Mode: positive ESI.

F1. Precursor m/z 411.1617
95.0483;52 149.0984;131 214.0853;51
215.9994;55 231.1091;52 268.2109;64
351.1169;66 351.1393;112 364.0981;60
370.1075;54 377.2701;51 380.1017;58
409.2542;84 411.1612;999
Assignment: Ion formula probably C18H28NaO9+. A better scan would help confirm this. Eluted at 3.8 min.

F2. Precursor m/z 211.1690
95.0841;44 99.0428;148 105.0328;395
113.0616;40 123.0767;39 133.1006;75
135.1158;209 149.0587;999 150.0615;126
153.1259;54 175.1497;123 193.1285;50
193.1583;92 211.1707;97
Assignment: Ion formula C13H23O2+; adduct and structure open. A better scan would help confirm this. Much of the strong signal is not assigned to this ion. Eluted at 3.8 min.

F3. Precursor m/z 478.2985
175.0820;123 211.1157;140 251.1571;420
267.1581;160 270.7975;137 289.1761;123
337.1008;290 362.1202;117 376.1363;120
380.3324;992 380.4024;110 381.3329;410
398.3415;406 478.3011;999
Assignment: Ion formula probably C27H44NO4S+. Eluted at 3.8 min.

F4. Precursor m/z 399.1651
89.0596;105(C4H9O2+) 105.0322;159 139.0737;91
149.0602;999(C9H9O2+) 150.0549;67 190.0775;51
193.0895;111 197.0834;54 222.1515;49
233.0935;106 285.0620;87 293.0961;94
296.1061;93 397.2201;60
Assignment: Ion formula probably C19H27O9+. A better scan would help confirm this. Eluted at 3.8 min.

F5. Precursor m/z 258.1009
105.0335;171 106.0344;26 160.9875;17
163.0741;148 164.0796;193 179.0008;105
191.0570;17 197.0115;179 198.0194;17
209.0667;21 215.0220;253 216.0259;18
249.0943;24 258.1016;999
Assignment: Probably not a sample metabolite as such: calcium adduct ion, CaC10H20NO4+. Eluted at 3.9 min.

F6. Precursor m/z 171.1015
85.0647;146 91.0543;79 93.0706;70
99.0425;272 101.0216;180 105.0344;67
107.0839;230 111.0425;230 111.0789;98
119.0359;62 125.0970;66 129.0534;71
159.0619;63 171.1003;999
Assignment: Ion formula C9H15O3+; adduct and structure open. A better scan would help confirm this. Eluted at 3.9 min.

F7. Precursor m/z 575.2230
261.1078;467 262.1144;79 337.1045;999(C18H18NaO5+)
338.1074;201 339.1078;36 358.0817;33
Assignment: Ion formula probably C31H36NaO9+. Eluted at 3.9 min.

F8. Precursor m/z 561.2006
160.9904;114 179.0016;120 197.0113;221
215.0234;356 261.1135;67(C12H18FO5+) 295.0798;131
313.0955;216 323.0805;999 324.0824;137
341.0901;806 342.0936;124 399.1133;43
515.1940;228(C28H27F4N2O3+ (loss of CH2O2)) 516.1965;57
Assignment: Ion formula probably C29H29F4N2O5+. A better scan would help confirm this. Eluted at 4.0 min.

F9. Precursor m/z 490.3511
135.0787;35 161.1339;37 163.0725;58
239.1272;63(C13H19O4+) 255.2103;87(C19H27+) 261.1068;130
273.2173;107 383.2917;43(C26H39O2+) 412.3197;94(C27H42NO2+ (loss of C2H6O3))
430.3310;443(C27H44NO3+ (loss of C2H4O2)) 431.3372;35 472.3350;70
476.3163;36 490.3509;999(C29H48NO5+ precursor)
Assignment: Ion formula probably C29H48NO5+. Eluted at 4.0 min.

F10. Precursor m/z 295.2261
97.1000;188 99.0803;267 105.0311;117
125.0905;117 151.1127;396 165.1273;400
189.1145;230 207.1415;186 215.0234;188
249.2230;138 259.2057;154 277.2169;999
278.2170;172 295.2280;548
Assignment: Ion formula C18H31O3+; adduct and structure open. Eluted at 4.0 min.

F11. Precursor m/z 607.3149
229.0735;137(C13H11NO3+•) 247.0837;201(C13H13NO4+•) 261.1071;232(C10H17N2O6+)
262.1117;100 269.1090;181(C7H17N4O7+) 287.1179;186(C19H15N2O+)
351.1860;252 365.1380;505(C22H21O5+) 366.1390;506
367.1339;142 369.1958;699(C25H25N2O+) 387.2052;999(C25H27N2O2+)
388.2142;186(C25H28N2O2+•) 607.3139;777(C33H43N4O7+ precursor)
Assignment: Likely formula C33H42N4O7 ([M+H]+, ion C33H43N4O7+). A better scan would help confirm this. Eluted at 4.0 min.

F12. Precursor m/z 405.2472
97.1027;145 125.0941;257 149.0593;61(C9H9O2+)
171.1017;79(C9H15O3+) 189.1125;234(C9H17O4+) 190.1176;69
217.1416;293 218.1440;46 227.1324;99
245.1371;260(C12H21O5+) 369.2256;217(C20H33O6+ (loss of 2 H2O)) 370.2284;59
387.2366;999(C20H35O7+ (loss of H2O)) 388.2416;163
Assignment: Ion formula probably C20H37O8+. Eluted at 4.0 min.

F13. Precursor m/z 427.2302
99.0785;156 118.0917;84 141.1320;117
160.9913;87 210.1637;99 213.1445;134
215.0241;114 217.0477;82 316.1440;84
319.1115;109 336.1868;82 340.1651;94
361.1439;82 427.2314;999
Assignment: Ion formula probably C20H36NaO8+. Another ion of the same compound would help confirm this. Eluted at 4.0 min.

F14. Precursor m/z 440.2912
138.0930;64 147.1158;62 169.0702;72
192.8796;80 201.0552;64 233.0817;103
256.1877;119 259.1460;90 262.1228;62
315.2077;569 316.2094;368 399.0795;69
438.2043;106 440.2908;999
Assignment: Ion formula probably C26H38N3O3+. A better scan would help confirm this. Eluted at 4.1 min.

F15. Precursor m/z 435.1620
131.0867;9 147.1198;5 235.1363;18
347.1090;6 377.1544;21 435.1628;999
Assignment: Ion formula probably C20H28NaO9+. A better scan would help confirm this. Eluted at 4.1 min.

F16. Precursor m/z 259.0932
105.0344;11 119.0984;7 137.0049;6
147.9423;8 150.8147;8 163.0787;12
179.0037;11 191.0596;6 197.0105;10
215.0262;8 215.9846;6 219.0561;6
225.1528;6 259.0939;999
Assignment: Ion formula probably C13H16NaO4+. A better scan would help confirm this. Eluted at 4.1 min.

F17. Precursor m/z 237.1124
77.0381;43(C6H5+) 105.0341;364(C7H5O+) 115.0750;585(C6H11O2+)
116.0771;56 117.0943;48 140.1441;35
163.0748;999(C10H11O2+ (loss of C3H6O2)) 164.0779;57 189.1101;33
216.0891;41 225.0584;33 227.0618;45
Assignment: Likely formula C13H16O4 ([M+H]+, ion C13H17O4+). A better scan would help confirm this. Eluted at 4.1 min.

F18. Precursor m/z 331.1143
149.0588;999(C9H9O2+) 150.0632;101 184.1047;31
256.1302;32 314.2653;53 328.0439;32
331.1163;363(C16H20NaO6+ precursor)
Assignment: Ion formula probably C16H20NaO6+. Eluted at 4.1 min.

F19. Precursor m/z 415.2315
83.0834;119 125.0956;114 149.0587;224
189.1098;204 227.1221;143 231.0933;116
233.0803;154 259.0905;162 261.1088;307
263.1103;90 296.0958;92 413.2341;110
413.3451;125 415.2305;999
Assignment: Ion formula probably C21H35O8+. A better scan would help confirm this. Eluted at 4.1 min.

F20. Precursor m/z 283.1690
107.0484;999(C7H7O+) 108.0523;37 117.0936;48
121.0639;54(C8H9O+) 133.0629;68 134.0670;35
147.0802;84(C10H11O+) 189.1282;300(C13H17O+ (loss of C6H6O)) 190.1279;100
283.1661;354(C19H23O2+ precursor)
Assignment: Likely formula C19H22O2 ([M+H]+, ion C19H23O2+). A better scan would help confirm this. Eluted at 4.2 min.

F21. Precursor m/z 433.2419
83.0846;56(C6H11+) 97.1010;125(C7H13+) 125.0954;259(C8H13O+)
153.0926;41 171.1013;107(C9H15O3+) 189.1105;234
227.1287;999(C12H19O4+) 228.1311;159 245.1382;517(C12H21O5+)
246.1432;65 397.2240;261 415.2312;713(C21H35O8+ (loss of H2O))
416.2401;170(C21H36O8+•) 417.2403;54
Assignment: Ion formula probably C21H37O9+. Eluted at 4.2 min.

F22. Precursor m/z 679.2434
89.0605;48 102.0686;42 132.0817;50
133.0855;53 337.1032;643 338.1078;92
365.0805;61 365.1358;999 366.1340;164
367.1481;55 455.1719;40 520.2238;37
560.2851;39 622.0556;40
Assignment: Ion formula probably C35H35N8O5S+. A better scan would help confirm this. Eluted at 4.2 min.
Chance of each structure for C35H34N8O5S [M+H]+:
20% [C-]#[N+]C(=Cc1cc2c(s1)-c1ccc(N(C)CCOC(=O)NCc3ccc(COc4nc(N)nc5nc[nH]c45)cc3)cc1C2(C)C)C(=O)OC
11% COC(=O)C(C#N)=Cc1cc2c(s1)-c1ccc(N(C)CCOC(=O)NCc3ccc(COc4nc(N)nc5nc[nH]c45)cc3)cc1C2(C)C
69% other

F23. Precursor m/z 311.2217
99.0802;141(C6H11O+) 105.0346;111 125.0937;116
149.0596;141(C9H9O2+) 191.1443;129 195.1430;188
216.2042;116 277.2121;111 291.1913;126
293.2095;999(C18H29O3+ (loss of H2O)) 294.2170;287(C18H30O3+•) 309.2072;158
309.2474;119 311.2221;663(C18H31O4+ precursor)
Assignment: Likely formula C18H30O4 ([M+H]+, ion C18H31O4+). Eluted at 4.3 min.

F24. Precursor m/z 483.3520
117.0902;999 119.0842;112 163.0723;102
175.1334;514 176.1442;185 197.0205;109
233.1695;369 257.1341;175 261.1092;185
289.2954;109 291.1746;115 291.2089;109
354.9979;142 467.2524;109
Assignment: [M+H]+ of C24H50O9; best candidate, uncertain: PPG (8), CC(O)COC(C)COC(C)COC(C)COC(C)COC(C)COC(C)COC(C)CO. Eluted at 4.3 min.

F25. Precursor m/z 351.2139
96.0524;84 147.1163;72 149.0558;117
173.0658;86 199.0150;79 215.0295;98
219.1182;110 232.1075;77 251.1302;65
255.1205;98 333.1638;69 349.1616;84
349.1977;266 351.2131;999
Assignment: Ion formula probably C18H32NaO5+. Another ion of the same compound would help confirm this. Eluted at 4.3 min.

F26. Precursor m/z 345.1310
105.0328;278(C7H5O+) 131.0855;49(C10H11+) 135.0436;59(C8H7O2+)
149.0580;291 151.0594;46(C5H11O5+) 151.1086;45
157.1251;42 163.0750;999(C10H11O2+) 164.0770;159
165.0793;58 179.0722;111 194.0967;47
311.2241;93 345.1316;656(C19H21O6+ precursor)
Assignment: Ion formula probably C19H21O6+. A better scan would help confirm this. Eluted at 4.3 min.

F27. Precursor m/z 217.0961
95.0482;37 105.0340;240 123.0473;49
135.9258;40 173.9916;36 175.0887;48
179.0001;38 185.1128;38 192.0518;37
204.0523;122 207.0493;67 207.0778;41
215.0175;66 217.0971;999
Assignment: Ion formula C12H13N2O2+; adduct and structure open. A better scan would help confirm this. Eluted at 4.3 min.

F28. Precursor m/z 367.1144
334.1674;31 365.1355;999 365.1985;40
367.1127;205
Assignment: Ion formula probably C19H20NaO6+. A better scan would help confirm this. Much of the strong signal is not assigned to this ion. Eluted at 4.3 min.

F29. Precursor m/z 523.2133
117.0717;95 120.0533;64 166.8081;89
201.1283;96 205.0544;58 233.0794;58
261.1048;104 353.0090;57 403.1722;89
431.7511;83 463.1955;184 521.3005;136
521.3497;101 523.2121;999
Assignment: Ion formula probably C24H36NaO11+. A better scan would help confirm this. Eluted at 4.3 min.

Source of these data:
Sample origin: Homo sapiens
MS platform: maXis
Study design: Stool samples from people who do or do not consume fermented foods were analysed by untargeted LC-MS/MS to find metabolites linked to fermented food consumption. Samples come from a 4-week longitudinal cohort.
Run details: material: feces
Study: Danone fermentation study
Repository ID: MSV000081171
